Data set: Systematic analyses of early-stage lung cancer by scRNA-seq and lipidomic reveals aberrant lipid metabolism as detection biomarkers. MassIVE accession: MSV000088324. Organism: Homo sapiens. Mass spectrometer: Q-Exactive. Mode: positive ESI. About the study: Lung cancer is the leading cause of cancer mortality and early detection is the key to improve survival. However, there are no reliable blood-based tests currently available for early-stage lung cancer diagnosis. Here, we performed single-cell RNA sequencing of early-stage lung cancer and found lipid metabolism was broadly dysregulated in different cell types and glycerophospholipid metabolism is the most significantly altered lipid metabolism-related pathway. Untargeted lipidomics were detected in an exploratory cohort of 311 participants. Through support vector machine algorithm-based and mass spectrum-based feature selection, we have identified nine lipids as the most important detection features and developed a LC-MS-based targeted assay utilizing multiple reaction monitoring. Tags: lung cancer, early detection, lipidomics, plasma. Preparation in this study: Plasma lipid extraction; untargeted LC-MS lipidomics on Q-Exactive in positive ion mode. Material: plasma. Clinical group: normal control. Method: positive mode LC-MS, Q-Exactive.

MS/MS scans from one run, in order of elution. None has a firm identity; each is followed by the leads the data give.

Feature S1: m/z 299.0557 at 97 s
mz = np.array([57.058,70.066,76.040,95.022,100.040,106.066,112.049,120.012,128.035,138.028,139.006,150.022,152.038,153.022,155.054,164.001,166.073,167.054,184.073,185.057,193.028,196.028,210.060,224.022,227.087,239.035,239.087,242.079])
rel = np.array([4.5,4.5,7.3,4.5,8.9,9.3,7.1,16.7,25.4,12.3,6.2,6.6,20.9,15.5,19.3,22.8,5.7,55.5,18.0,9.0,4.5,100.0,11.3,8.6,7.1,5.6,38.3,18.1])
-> Small ions: 106.066 C7H8N+, 100.040 C4H6NO2+, 76.040 C2H6NO2+. No confident formula. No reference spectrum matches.

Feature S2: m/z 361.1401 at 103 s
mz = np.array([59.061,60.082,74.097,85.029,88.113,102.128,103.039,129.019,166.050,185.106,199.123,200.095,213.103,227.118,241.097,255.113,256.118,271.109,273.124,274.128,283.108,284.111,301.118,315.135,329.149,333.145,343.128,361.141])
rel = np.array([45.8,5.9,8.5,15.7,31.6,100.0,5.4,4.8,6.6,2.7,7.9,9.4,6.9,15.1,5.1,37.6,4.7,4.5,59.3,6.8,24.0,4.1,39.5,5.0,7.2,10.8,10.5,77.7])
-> Likely formula C18H20N2O6 ([M+H]+, ion C18H21N2O6+). Estimated probability 0.80.
Candidates for C18H20N2O6 [M+H]+, with the chance of each: 0.10 Cc1c(C=O)[nH]c(-c2[nH]c(C=O)c(C)c2CCC(=O)O)c1CCC(=O)O (in silico); 0.90 not listed
Peak assignments: 361.141 = precursor; 343.128 = C18H19N2O5+; 333.145 = C17H21N2O5+; 315.135 = C17H19N2O4+; 301.118 = C16H17N2O4+; 283.108 = C16H15N2O3+; 273.124 = C15H17N2O3+; 271.109 = C15H15N2O3+; 255.113 = C15H15N2O2+; 241.097 = C14H13N2O2+; 227.118 = C14H15N2O+; 213.103 = C13H13N2O+; 200.095 = C9H14NO4+; 199.123 = C13H15N2+; 166.050 = C8H8NO3+; 129.019 = C5H5O4+; 103.039 = C4H7O3+; 88.113 = C5H14N+; 85.029 = C4H5O2+; 74.097 = C4H12N+; 60.082 = C3H10N+; 59.061 = C2H7N2+

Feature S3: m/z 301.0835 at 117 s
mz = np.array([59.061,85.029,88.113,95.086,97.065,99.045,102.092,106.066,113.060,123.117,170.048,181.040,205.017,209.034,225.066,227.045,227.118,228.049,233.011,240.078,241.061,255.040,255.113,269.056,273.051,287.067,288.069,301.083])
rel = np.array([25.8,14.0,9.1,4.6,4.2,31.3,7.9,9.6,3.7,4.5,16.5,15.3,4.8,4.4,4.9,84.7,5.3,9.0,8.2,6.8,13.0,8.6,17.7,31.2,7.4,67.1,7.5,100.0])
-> Small ions: 106.066 C7H8N+, 95.086 C7H11+, 88.113 C5H14N+, 85.029 C4H5O2+, 59.061 C2H7N2+. Formula candidates: C15H13N2O5+ (score 0.12, explains 81%). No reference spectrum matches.

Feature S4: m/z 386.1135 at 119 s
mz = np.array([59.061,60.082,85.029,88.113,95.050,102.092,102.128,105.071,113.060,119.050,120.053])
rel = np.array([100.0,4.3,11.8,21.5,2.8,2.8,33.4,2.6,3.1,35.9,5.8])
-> Small ions: 102.128 C6H16N+, 88.113 C5H14N+, 85.029 C4H5O2+, 59.061 C2H7N2+. Formula candidates: C22H16N3O4+ (score 0.29, explains 94%). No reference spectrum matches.

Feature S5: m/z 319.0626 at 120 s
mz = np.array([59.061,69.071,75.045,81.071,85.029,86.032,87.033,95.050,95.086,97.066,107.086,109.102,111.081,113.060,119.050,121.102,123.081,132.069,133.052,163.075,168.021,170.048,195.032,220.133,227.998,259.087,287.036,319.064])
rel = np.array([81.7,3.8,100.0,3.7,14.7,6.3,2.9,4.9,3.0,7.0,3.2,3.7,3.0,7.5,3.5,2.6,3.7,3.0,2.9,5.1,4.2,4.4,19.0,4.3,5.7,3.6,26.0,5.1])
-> Small ions: 85.029 C4H5O2+, 75.045 C3H7O2+, 59.061 C2H7N2+. No confident formula. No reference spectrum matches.

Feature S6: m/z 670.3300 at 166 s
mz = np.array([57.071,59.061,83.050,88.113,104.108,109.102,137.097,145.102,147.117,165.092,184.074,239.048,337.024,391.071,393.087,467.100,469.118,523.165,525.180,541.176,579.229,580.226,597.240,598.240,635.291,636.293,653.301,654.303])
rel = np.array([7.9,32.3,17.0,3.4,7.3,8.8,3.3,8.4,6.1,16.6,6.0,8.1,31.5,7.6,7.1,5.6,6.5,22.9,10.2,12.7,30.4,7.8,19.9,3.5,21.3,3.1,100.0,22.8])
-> Small ions: 109.102 C8H13+, 104.108 C5H14NO+, 59.061 C2H7N2+, 57.071 C4H9+. No confident formula. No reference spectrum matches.

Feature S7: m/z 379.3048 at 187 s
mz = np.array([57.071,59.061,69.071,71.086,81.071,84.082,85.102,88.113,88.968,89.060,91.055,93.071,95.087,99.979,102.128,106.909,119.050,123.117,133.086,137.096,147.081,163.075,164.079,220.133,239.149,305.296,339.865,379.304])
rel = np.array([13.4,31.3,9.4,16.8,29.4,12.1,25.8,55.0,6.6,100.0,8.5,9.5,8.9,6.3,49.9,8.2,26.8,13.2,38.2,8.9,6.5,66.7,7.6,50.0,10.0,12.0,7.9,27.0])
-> Small ions: 123.117 C9H15+, 102.128 C6H16N+, 95.087 C7H11+, 93.071 C7H9+, 91.055 C7H7+, 89.060 C4H9O2+, 88.113 C5H14N+, 85.102 C6H13+, 84.082 C5H10N+, 81.071 C6H9+, 71.086 C5H11+, 69.071 C5H9+, 59.061 C2H7N2+, 57.071 C4H9+. Commonly read as 89.060 (polyethylene glycol unit), though other structures fit. No confident formula. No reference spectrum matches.

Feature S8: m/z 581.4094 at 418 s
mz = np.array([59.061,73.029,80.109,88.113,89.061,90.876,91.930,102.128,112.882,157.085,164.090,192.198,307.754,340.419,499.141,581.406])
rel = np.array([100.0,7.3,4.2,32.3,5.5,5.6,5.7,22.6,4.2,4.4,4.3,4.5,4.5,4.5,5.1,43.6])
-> Small ions: 102.128 C6H16N+, 89.061 C4H9O2+, 88.113 C5H14N+, 73.029 C3H5O2+, 59.061 C2H7N2+. No confident formula. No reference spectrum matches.

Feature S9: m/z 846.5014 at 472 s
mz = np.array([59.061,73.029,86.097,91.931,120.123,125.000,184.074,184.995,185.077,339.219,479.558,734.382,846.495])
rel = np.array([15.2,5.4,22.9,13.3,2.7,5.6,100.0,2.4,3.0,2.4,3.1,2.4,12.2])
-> Small ions: 86.097 C5H12N+, 73.029 C3H5O2+, 59.061 C2H7N2+. No confident formula. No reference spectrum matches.

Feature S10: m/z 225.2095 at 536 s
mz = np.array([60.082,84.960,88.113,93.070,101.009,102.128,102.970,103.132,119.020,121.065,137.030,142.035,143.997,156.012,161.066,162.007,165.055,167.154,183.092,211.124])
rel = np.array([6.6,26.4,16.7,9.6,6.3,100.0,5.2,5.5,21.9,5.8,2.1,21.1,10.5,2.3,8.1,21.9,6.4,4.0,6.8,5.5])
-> Small ions: 102.128 C6H16N+, 88.113 C5H14N+, 60.082 C3H10N+. No confident formula. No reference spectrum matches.

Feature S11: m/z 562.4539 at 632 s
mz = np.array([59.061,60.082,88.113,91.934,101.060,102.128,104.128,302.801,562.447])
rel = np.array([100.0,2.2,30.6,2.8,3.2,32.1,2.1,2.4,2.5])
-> Small ions: 102.128 C6H16N+, 88.113 C5H14N+, 59.061 C2H7N2+. No confident formula. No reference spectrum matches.

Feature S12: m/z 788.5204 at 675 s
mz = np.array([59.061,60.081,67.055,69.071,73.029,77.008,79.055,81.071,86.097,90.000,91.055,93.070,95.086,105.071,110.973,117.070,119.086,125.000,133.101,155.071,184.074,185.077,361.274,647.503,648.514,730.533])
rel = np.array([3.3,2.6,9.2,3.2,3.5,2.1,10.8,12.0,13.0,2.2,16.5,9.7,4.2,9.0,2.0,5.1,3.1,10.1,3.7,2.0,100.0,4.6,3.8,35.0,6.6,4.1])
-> Ion formula C45H75NO8P+; adduct and structure open. Class: Glycerophospholipids. A better scan would help confirm this. Estimated probability 0.91.
Peak assignments: 648.514 = C39H71NO4P+; 125.000 = C2H6O4P+; 117.070 = C9H9+; 105.071 = C8H9+; 95.086 = C7H11+; 93.070 = C7H9+; 91.055 = C7H7+; 86.097 = C5H12N+; 81.071 = C6H9+; 79.055 = C6H7+; 67.055 = C5H7+

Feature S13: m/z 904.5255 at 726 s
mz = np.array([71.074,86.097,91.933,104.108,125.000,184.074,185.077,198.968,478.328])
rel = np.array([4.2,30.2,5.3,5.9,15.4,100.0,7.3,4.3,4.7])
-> Small ions: 104.108 C5H14NO+, 86.097 C5H12N+. No confident formula. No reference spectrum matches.

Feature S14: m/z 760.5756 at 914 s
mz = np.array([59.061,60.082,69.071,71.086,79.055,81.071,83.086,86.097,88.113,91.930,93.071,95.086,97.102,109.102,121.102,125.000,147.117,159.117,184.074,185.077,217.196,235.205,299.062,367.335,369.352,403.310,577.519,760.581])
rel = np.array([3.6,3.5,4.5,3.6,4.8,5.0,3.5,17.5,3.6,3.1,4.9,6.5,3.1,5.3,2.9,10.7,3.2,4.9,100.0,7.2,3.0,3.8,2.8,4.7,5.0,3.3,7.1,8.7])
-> Small ions: 109.102 C8H13+, 95.086 C7H11+, 86.097 C5H12N+, 81.071 C6H9+. No confident formula. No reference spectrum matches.
